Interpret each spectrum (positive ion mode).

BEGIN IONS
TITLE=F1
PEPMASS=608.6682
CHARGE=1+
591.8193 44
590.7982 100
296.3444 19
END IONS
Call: Reads as inorganic or metal-containing ion. This scan alone may not settle the call. (p = 0.78). Retention time: 28.1 min.

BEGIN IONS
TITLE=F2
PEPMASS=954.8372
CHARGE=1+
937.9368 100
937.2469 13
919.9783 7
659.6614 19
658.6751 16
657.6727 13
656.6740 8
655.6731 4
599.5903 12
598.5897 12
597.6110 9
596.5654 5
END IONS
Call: Ion formula C61H110NO6+; adduct and structure open. The selected precursor is its M+2 isotope peak. Retention time: 28.2 min.

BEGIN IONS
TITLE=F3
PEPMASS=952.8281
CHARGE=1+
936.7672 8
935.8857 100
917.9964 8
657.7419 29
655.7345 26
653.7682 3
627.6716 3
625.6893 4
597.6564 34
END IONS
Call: Best ion formula, uncertain: C61H110NO6+. Some main peaks are unassigned, so the spectrum may be mixed. Retention time: 28.1 min.

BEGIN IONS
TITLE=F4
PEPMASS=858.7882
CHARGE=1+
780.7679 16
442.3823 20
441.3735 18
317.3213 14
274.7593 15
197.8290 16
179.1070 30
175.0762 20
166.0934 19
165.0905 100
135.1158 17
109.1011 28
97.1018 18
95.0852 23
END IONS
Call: Best ion formula, uncertain: C55H104NO5+. Retention time: 28.3 min.

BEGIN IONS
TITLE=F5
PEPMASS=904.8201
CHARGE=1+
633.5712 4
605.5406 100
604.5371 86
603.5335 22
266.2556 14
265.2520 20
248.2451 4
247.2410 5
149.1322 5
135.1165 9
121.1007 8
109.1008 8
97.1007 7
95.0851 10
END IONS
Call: Ion formula C57H108NO6+; adduct and structure open. The selected precursor is its M+2 isotope peak. Retention time: 28.4 min.

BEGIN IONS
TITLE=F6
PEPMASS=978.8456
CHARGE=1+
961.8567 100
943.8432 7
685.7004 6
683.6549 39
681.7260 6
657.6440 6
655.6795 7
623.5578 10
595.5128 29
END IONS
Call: Ion formula C63H112NO6+; adduct and structure open. Some main peaks are unassigned, so the spectrum may be mixed. Retention time: 28.3 min.

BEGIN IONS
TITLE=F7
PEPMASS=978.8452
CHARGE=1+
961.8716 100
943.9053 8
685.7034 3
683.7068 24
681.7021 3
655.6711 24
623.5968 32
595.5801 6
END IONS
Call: Ion formula C63H112NO6+; adduct and structure open. This scan alone may not settle the call. Some main peaks are unassigned, so the spectrum may be mixed. Retention time: 28.1 min.

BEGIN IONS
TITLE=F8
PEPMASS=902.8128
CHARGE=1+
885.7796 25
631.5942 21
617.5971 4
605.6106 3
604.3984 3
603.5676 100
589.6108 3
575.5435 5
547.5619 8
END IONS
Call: Best ion formula, uncertain: C57H108NO6+. Retention time: 28.3 min.
Annotated peaks: 603.5676: C40H75O3+

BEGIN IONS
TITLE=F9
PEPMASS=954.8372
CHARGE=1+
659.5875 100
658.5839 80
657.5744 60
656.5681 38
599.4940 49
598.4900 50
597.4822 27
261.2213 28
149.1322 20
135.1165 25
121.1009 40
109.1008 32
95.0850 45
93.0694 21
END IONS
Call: Best ion formula, uncertain: C61H110NO6+. The selected precursor is its M+2 isotope peak. Retention time: 28.2 min.

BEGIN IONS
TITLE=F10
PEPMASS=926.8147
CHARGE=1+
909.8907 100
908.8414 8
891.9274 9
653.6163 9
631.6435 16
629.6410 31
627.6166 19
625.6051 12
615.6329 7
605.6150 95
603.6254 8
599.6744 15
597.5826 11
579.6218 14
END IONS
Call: Best ion formula, uncertain: C59H108NO6+. Retention time: 28.3 min.

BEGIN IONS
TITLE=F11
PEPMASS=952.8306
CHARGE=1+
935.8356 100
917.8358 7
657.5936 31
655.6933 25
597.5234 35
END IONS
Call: Best ion formula, uncertain: C61H110NO6+. Retention time: 28.2 min.

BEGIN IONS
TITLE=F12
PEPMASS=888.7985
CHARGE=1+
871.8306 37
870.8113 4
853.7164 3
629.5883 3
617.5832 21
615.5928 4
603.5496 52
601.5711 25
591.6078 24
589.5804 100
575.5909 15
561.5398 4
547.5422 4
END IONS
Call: Best ion formula, uncertain: C56H106NO6+. This scan alone may not settle the call. Retention time: 28.1 min.

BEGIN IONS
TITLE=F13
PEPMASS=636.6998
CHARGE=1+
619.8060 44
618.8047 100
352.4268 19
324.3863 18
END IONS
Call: Reads as inorganic or metal-containing ion. This scan alone may not settle the call. (p = 0.78). Retention time: 28.3 min.

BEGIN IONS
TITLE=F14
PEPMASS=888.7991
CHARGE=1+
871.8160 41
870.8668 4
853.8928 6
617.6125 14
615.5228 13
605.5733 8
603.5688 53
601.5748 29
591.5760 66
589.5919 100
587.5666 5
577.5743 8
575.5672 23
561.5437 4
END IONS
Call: Best ion formula, uncertain: C56H106NO6+. Retention time: 28.3 min.
Annotated peaks: 589.5919: C40H77O2+; 601.5748: C37H77O5+; 603.5688: C40H75O3+; 615.5228: C39H69NO4+•

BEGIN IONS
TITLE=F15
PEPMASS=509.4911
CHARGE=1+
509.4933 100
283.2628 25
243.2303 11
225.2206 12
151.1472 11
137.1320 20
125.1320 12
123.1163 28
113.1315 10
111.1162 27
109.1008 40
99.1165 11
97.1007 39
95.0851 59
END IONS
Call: Best ion formula, uncertain: C33H65O3+. (p = 0.66). Retention time: 28.2 min.
Annotated peaks: 95.0851: C7H11+; 97.1007: C7H13+; 99.1165: C7H15+; 109.1008: C8H13+; 111.1162: C8H15+; 113.1315: C8H17+; 123.1163: C9H15+; 125.1320: C9H17+; 137.1320: C10H17+; 151.1472: C11H19+; 225.2206: C15H29O+; 283.2628: C18H35O2+; 509.4933: C33H65O3+ (precursor)

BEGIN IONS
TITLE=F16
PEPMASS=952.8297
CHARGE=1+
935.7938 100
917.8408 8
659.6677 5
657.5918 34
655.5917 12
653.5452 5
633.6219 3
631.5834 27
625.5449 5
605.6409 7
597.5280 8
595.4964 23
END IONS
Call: Best ion formula, uncertain: C61H110NO6+. Retention time: 28.4 min.

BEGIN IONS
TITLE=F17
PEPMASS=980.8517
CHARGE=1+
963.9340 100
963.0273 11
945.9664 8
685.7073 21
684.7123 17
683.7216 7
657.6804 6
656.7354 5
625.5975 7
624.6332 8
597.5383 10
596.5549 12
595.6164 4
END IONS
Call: Best ion formula, uncertain: C63H112NO6+. The selected precursor is its M+2 isotope peak. Retention time: 28.2 min.

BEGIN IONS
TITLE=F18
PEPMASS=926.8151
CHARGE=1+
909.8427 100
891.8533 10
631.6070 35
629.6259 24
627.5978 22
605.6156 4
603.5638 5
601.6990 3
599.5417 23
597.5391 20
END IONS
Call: Best ion formula, uncertain: C59H108NO6+. Some main peaks are unassigned, so the spectrum may be mixed. Retention time: 28.2 min.

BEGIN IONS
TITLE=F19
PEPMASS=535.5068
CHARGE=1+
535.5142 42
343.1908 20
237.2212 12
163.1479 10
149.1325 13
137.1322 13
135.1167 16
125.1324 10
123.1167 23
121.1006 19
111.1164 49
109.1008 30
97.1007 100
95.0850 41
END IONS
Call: Ranked ion formulas (unconfirmed): C35H67O3+, score 0.85. Assuming C35H67O3+: fragment formulas: 237.2212 C16H29O+, 163.1479 C12H19+, 149.1325 C11H17+, 137.1322 C10H17+, 135.1167 C10H15+, 125.1324 C9H17+, 123.1167 C9H15+, 121.1006 C9H13+, 111.1164 C8H15+, 109.1008 C8H13+, 97.1007 C7H13+, 95.0850 C7H11+. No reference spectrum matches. Retention time: 28.3 min.

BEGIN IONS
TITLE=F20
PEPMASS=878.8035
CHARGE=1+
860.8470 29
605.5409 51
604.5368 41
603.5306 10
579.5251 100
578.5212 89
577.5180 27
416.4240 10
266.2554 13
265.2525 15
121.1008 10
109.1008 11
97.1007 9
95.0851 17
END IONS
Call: Best ion formula, uncertain: C55H106NO6+. The selected precursor is its M+2 isotope peak. Retention time: 28.4 min.

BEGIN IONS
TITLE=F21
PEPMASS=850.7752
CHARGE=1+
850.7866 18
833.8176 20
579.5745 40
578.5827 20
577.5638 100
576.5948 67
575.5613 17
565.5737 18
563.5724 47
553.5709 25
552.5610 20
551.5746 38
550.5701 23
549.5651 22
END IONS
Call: Ion formula C53H102NO6+; adduct and structure open. The selected precursor is its M+2 isotope peak. Retention time: 28.1 min.

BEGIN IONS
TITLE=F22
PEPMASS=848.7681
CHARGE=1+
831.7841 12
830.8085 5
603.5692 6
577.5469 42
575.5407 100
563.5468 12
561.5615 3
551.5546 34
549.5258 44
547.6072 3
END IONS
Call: Best ion formula, uncertain: C53H102NO6+. This scan alone may not settle the call. Retention time: 28.1 min.

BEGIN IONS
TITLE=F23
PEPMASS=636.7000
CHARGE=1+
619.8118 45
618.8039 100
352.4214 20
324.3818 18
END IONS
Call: Reads as inorganic or metal-containing ion. This scan alone may not settle the call. (p = 0.78). Retention time: 28.2 min.

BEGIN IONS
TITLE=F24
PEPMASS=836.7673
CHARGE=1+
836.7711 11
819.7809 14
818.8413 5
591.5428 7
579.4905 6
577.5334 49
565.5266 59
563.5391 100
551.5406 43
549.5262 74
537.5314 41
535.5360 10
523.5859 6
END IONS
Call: Best ion formula, uncertain: C52H102NO6+. Retention time: 28.1 min.

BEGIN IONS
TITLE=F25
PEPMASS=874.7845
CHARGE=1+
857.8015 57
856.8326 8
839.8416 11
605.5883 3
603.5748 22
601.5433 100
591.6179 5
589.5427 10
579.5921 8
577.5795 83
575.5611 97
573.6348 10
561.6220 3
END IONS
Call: Best ion formula, uncertain: C55H104NO6+. This scan alone may not settle the call. (p = 0.81). Retention time: 28.2 min.
Annotated peaks: 589.5427: C38H71NO3+•; 601.5433: C39H71NO3+•

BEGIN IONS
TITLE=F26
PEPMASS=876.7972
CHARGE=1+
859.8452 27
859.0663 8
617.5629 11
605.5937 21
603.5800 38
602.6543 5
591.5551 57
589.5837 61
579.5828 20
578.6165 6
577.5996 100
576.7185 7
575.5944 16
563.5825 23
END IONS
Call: Ion formula C55H106NO6+; adduct and structure open. This scan alone may not settle the call. Retention time: 28.3 min.

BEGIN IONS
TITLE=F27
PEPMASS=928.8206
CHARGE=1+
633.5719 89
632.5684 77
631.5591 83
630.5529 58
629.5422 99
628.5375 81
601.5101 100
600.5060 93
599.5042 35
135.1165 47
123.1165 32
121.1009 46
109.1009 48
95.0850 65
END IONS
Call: Ion formula C59H108NO6+; adduct and structure open. The selected precursor is its M+2 isotope peak. Retention time: 28.1 min.

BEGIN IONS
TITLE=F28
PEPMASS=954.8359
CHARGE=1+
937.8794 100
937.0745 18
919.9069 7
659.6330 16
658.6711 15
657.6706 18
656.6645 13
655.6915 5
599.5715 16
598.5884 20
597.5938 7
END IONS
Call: Ion formula C61H110NO6+; adduct and structure open. The selected precursor is its M+2 isotope peak. Retention time: 28.1 min.

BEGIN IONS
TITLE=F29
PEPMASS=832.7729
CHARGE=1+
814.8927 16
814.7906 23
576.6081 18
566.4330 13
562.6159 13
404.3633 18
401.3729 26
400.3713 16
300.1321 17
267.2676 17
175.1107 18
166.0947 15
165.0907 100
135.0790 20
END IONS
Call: Best ion formula, uncertain: C53H102NO5+. Retention time: 28.3 min.

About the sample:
Source given for the study: soil microbial community
MS platform: LTQ Orbitrap Velos Pro
Treatment: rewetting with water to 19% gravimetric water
Time: 180 min after wet-up
Method: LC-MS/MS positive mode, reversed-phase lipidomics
Material: arid grassland soil
Dataset: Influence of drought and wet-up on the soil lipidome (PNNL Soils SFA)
Tags: soil lipidomics, drought, wet-up
